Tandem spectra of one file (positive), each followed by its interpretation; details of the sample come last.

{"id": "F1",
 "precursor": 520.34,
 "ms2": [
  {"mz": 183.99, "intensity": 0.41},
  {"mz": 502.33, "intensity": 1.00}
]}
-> Tentative composition C26H51NO7P+. The call may need more than this one scan. Eluted at 84.8 min. Collision energy 35.

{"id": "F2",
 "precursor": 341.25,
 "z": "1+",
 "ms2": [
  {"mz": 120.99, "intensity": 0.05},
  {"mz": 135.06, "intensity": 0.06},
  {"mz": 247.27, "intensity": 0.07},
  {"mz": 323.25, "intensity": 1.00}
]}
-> Tentative composition C23H33O2+. The call may need more than this one scan. Eluted at 86.7 min. Collision energy 35.

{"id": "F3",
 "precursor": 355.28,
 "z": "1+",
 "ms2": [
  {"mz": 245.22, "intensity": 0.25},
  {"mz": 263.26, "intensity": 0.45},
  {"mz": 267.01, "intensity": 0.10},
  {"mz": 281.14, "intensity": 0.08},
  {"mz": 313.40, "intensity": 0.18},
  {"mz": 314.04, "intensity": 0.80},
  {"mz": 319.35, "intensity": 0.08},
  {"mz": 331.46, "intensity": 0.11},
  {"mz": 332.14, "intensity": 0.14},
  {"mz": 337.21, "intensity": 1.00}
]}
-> Tentative composition C21H39O4+. The call may need more than this one scan. Eluted at 85.8 min. Collision energy 35.

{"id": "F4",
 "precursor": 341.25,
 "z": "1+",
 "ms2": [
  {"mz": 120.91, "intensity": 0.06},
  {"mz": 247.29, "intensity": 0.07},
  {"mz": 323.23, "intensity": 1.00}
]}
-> Tentative composition C23H33O2+. The call may need more than this one scan. Eluted at 86.2 min. Collision energy 35.

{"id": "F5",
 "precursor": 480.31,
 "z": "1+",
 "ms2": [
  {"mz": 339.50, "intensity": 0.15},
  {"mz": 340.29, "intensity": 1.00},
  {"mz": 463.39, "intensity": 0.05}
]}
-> Tentative composition C23H47NO7P+. The call may need more than this one scan. Eluted at 84.8 min. Collision energy 35.

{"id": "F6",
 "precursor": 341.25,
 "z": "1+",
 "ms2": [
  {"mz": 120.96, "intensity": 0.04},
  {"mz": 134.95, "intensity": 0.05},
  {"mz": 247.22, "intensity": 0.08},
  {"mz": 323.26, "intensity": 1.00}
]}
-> Tentative composition C23H33O2+. The call may need more than this one scan. Eluted at 86.2 min. Collision energy 35.

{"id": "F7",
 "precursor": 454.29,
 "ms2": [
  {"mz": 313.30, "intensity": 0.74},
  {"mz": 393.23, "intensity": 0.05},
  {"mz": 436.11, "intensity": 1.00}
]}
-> Tentative composition C21H45NO7P+. The call may need more than this one scan. Eluted at 84.4 min. Collision energy 35.

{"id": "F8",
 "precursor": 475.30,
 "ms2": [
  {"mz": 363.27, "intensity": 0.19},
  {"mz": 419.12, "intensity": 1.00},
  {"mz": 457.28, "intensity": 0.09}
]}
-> Tentative composition C28H44O4P+. The call may need more than this one scan. Eluted at 85.2 min. Collision energy 35.

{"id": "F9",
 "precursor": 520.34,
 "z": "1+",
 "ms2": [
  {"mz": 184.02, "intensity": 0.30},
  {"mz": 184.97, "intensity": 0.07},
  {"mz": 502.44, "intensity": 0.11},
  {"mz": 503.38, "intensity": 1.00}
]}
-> Tentative composition C26H51NO7P+. The call may need more than this one scan. Eluted at 84.4 min. Collision energy 35.

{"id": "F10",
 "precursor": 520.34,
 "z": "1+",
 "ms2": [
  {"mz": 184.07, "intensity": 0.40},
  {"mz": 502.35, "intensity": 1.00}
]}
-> Tentative composition C26H51NO7P+. The call may need more than this one scan. Eluted at 84.7 min. Collision energy 35.

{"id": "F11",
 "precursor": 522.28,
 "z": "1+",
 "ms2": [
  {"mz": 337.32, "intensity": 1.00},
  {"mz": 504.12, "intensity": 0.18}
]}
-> Tentative composition C24H45NO9P+. The call may need more than this one scan. Eluted at 85.0 min. Collision energy 35.

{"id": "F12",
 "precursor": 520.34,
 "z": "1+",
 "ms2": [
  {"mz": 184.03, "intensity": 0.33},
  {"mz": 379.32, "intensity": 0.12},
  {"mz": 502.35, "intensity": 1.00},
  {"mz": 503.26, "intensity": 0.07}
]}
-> Tentative composition C26H51NO7P+. The call may need more than this one scan. Eluted at 85.2 min. Collision energy 35.

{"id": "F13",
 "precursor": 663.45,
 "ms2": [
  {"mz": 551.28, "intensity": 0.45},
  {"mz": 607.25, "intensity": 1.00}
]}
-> Tentative composition C42H64O4P+. The call may need more than this one scan. Eluted at 86.7 min. Collision energy 35.

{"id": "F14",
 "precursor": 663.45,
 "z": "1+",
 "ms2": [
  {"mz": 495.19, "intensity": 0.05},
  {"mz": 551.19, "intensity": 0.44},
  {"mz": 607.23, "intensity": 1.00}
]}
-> Tentative composition C42H64O4P+. The call may need more than this one scan. Eluted at 86.6 min. Collision energy 35.

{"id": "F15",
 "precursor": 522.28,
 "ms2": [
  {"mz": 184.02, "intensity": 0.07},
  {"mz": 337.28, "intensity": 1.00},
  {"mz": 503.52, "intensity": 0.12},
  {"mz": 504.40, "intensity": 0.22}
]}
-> Tentative composition C24H45NO9P+. The call may need more than this one scan. Eluted at 84.5 min. Collision energy 35.

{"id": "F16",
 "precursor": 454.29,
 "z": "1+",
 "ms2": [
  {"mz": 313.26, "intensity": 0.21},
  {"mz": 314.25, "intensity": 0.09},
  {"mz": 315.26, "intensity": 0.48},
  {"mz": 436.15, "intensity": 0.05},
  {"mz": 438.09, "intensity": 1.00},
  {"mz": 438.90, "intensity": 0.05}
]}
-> Tentative composition C21H45NO7P+. The call may need more than this one scan. Eluted at 84.2 min. Collision energy 35.

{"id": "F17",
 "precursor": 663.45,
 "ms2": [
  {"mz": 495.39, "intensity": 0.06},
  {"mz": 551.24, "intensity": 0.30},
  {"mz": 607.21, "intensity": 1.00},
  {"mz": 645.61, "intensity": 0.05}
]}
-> Tentative composition C42H64O4P+. The call may need more than this one scan. Eluted at 86.1 min. Collision energy 35.

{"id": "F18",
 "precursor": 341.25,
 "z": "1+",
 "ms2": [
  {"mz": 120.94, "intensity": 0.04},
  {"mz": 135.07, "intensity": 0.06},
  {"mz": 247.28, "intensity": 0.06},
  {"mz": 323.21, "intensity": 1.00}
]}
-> Tentative composition C23H33O2+. The call may need more than this one scan. Eluted at 85.3 min. Collision energy 35.

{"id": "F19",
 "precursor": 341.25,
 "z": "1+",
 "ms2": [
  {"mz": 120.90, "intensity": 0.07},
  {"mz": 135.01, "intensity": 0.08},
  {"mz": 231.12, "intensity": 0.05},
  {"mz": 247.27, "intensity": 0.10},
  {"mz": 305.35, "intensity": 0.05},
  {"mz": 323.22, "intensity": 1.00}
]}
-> Tentative composition C23H33O2+. The call may need more than this one scan. Eluted at 85.8 min. Collision energy 35.

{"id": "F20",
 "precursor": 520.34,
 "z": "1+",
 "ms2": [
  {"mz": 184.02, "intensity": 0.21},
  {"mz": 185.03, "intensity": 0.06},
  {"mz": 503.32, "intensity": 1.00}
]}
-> Tentative composition C26H51NO7P+. The call may need more than this one scan. Eluted at 84.5 min. Collision energy 35.

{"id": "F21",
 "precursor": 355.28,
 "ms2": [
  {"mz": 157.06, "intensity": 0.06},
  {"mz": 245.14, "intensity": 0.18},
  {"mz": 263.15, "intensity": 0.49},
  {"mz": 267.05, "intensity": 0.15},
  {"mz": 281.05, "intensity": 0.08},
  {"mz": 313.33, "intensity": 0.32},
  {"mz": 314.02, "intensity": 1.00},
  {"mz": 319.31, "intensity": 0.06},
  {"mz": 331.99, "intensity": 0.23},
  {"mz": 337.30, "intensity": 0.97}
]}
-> Tentative composition C21H39O4+. The call may need more than this one scan. Eluted at 85.8 min. Collision energy 35.

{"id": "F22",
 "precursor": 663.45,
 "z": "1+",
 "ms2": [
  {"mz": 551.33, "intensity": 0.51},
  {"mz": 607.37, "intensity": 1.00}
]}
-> Tentative composition C42H64O4P+. The call may need more than this one scan. Eluted at 85.3 min. Collision energy 35.

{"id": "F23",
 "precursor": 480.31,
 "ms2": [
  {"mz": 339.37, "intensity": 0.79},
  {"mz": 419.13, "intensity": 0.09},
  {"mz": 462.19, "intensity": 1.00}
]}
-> Tentative composition C23H47NO7P+. The call may need more than this one scan. Eluted at 86.7 min. Collision energy 35.

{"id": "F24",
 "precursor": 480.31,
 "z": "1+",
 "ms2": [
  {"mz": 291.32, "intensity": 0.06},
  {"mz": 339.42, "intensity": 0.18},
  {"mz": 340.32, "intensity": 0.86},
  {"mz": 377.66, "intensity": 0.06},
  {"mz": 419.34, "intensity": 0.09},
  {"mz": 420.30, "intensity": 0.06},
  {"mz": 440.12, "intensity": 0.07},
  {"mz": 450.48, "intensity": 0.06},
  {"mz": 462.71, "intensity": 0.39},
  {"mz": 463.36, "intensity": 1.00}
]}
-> Tentative composition C23H47NO7P+. The call may need more than this one scan. Eluted at 86.5 min. Collision energy 35.

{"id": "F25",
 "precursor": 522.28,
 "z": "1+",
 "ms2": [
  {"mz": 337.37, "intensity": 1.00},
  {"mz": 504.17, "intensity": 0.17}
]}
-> Tentative composition C24H45NO9P+. The call may need more than this one scan. Eluted at 85.0 min. Collision energy 35.

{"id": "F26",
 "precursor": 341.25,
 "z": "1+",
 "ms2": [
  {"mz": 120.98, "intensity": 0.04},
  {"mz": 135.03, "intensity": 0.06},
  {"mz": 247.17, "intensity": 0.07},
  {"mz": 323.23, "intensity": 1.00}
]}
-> Tentative composition C23H33O2+. The call may need more than this one scan. Eluted at 84.3 min. Collision energy 35.

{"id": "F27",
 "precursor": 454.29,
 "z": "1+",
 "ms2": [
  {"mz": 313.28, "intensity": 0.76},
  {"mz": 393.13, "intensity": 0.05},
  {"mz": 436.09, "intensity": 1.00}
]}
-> Tentative composition C21H45NO7P+. The call may need more than this one scan. Eluted at 84.3 min. Collision energy 35.

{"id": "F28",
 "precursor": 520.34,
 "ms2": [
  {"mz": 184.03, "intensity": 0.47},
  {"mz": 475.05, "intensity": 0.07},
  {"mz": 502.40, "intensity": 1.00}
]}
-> Tentative composition C26H51NO7P+. The call may need more than this one scan. Eluted at 85.6 min. Collision energy 35.

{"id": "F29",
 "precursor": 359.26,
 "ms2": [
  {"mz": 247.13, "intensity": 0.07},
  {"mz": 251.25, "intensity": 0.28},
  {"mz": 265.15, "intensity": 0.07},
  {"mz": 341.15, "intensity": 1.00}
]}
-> Tentative composition C23H35O3+. The call may need more than this one scan. Eluted at 85.7 min. Collision energy 35.

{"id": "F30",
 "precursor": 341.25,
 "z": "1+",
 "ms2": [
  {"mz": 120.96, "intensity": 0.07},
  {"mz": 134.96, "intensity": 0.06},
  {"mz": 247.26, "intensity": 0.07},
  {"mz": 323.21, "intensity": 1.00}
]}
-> Tentative composition C23H33O2+. The call may need more than this one scan. Eluted at 84.7 min. Collision energy 35.

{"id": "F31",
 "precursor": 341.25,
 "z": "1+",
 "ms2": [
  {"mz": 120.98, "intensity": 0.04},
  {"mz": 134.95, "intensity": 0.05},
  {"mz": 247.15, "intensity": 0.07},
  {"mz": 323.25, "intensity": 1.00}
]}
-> Tentative composition C23H33O2+. The call may need more than this one scan. Eluted at 84.4 min. Collision energy 35.

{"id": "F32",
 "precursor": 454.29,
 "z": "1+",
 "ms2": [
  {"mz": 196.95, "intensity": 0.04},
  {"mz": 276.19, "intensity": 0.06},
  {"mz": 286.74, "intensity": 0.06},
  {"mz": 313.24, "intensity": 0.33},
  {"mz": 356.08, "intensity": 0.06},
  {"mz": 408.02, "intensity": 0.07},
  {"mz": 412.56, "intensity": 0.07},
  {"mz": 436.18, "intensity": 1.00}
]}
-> Tentative composition C21H45NO7P+. The call may need more than this one scan. Eluted at 84.7 min. Collision energy 35.

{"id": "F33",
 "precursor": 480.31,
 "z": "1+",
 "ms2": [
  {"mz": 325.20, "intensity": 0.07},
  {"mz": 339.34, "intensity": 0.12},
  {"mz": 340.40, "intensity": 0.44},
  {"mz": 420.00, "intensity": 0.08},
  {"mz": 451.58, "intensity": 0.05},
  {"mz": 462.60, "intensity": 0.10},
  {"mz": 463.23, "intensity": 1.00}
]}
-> Tentative composition C23H47NO7P+. The call may need more than this one scan. Eluted at 86.5 min. Collision energy 35.

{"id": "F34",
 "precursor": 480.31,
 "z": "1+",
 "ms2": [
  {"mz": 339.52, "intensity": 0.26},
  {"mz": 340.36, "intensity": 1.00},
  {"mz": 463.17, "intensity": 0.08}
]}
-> Tentative composition C23H47NO7P+. The call may need more than this one scan. Eluted at 84.9 min. Collision energy 35.

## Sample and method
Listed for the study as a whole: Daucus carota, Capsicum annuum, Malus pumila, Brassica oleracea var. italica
MS platform: LTQ-FT (Thermo Fisher Scientific)
Run details: organism: Allium cepa; isolate: KDRI2022_SE62_KP012; tissue: peeled bulb
Study: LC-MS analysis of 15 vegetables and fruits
